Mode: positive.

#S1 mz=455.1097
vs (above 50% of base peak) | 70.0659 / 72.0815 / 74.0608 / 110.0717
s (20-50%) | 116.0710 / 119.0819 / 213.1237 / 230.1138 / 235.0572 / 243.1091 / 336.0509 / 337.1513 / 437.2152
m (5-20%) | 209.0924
Low-mass fragments fit 119.0819 C4H11N2O2+, 116.0710 C5H10NO2+, 74.0608 C3H8NO+, 72.0815 C4H10N+, 70.0659 C4H8N+. Commonly read as 70.0659 (proline immonium), though other structures fit. Tentative formulas, best first: C14H25N4O9P2+ 0.13. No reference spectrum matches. Elutes at 8.6 min.

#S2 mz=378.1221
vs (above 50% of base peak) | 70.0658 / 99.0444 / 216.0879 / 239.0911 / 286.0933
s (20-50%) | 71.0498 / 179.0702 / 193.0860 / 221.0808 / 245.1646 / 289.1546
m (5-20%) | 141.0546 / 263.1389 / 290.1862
Low-mass fragments fit 71.0498 C4H7O+, 70.0658 C4H8N+. Commonly read as 70.0658 (proline immonium), though other structures fit. Tentative formulas, best first: C15H24NO8S+ 0.33. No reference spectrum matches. Elutes at 8.9 min.

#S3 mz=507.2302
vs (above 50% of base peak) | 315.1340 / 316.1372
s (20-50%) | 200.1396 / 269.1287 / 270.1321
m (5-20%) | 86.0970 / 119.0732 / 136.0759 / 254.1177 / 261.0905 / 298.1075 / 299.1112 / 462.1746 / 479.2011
Losses from the precursor: C2H4 to 479.2011, C2H7N to 462.1746. Low-mass fragments fit 86.0970 C5H12N+. Commonly read as 86.0970 (leucine or isoleucine immonium), though other structures fit. Tentative formulas, best first: C20H35N4O11+ 0.12. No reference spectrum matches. Elutes at 9.0 min.

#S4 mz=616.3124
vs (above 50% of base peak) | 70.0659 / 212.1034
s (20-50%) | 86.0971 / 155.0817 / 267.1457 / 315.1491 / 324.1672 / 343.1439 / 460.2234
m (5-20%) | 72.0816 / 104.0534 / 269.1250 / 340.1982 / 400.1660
Low-mass fragments fit 86.0971 C5H12N+, 72.0816 C4H10N+, 70.0659 C4H8N+. Commonly read as 86.0971 (leucine or isoleucine immonium), 70.0659 (proline immonium), though other structures fit. No formula scored well. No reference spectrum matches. Elutes at 9.0 min.

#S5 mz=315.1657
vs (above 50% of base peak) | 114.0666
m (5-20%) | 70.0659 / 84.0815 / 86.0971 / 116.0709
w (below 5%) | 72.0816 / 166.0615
Low-mass fragments fit 116.0709 C5H10NO2+, 86.0971 C5H12N+, 84.0815 C5H10N+, 70.0659 C4H8N+. Tentative formulas, best first: C13H23N4O5+ 0.70. The first would be C13H22N4O5 as [M+H]+. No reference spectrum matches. Elutes at 9.1 min.

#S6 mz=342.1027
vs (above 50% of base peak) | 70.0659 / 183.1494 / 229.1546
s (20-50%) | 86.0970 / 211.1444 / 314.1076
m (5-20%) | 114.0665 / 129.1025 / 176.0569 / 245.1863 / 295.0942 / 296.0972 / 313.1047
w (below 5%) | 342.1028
Losses from the precursor: CO to 314.1076, CH2O2 to 296.0972. Ion formula C15H13N6O4+; adduct and structure open. What was isolated is the M+1 isotope of that ion. Elutes at 9.2 min.

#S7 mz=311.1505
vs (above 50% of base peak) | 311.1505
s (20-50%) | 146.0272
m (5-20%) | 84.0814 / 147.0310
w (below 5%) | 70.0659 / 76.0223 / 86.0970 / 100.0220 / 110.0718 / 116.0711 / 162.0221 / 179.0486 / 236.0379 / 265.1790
Low-mass fragments fit 116.0711 C5H10NO2+, 86.0970 C5H12N+, 84.0814 C5H10N+, 70.0659 C4H8N+. Commonly read as 84.0814 (lysine or pipecolate immonium), though other structures fit. No formula scored well. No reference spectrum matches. Elutes at 9.2 min.

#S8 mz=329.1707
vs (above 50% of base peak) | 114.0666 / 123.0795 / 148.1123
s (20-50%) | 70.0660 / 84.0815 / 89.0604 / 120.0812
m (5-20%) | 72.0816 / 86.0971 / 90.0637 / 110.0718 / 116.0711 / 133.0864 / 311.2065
Low-mass fragments fit 148.1123 C10H14N+, 120.0812 C8H10N+, 116.0711 C5H10NO2+, 89.0604 C4H9O2+, 86.0971 C5H12N+, 84.0815 C5H10N+, 72.0816 C4H10N+, 70.0660 C4H8N+. Commonly read as 120.0812 (phenylalanine immonium), 89.0604 (polyethylene glycol unit), 86.0971 (leucine or isoleucine immonium), though other structures fit. No formula scored well. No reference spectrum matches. Elutes at 9.2 min.

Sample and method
Sample origin: Mus musculus
MS platform: Q-Exactive
Study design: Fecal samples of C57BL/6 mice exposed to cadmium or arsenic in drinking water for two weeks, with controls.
Sample: strain: C57BL/6; medium: drinking water; time: 2 weeks exposure; material: feces; method: nanoLC Q-Exactive positive DDA
Project: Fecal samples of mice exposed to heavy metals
